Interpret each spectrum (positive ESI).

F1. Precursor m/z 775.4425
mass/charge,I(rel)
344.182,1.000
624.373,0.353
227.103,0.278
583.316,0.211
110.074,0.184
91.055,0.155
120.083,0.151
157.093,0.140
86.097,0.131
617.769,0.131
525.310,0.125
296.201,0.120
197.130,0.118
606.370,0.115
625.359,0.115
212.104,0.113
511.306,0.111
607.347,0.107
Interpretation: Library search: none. Formula: undetermined. Fragments with one fitting formula: 86.097 C5H12N+. tR 202 s.

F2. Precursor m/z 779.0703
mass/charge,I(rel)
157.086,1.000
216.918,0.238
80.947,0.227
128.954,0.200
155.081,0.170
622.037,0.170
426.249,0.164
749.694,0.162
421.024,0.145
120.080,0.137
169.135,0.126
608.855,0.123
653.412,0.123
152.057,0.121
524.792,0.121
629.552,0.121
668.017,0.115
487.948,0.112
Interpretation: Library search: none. Formula: undetermined. Fragments with one fitting formula: 157.086 C8H13O3+, 120.080 C8H10N+. tR 238 s.

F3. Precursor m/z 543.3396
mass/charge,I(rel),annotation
407.240,1.000,C21H36NaO6+
476.299,0.262,
408.243,0.228,
200.951,0.212,
543.341,0.201,precursor
158.967,0.107,
477.299,0.095,
232.133,0.081,C14H18NO2+
226.880,0.068,
311.291,0.050,
474.287,0.049,C27H40NO6+ (C2H8NNa lost)
475.277,0.048,C24H40N2NaO6+ (C5H8 lost)
90.978,0.046,
409.256,0.043,C21H38NaO6+
256.263,0.040,C16H34NO+
Interpretation: Tentative composition C29H48N2NaO6+. Another ion of the same compound would help confirm this. tR 409 s.

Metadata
Source: Prevotella bivia
MS platform: maXis
Study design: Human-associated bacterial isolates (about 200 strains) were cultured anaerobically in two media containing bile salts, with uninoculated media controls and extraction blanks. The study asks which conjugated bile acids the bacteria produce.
Sample: strain: Prevotella bivia DNF00650; extract: methanol; medium: reinforced clostridial medium with bile salts; method: polar C18 reverse phase, positive ESI, maXis Q-ToF; time: 72 h anaerobic incubation; material: bacterial culture
Data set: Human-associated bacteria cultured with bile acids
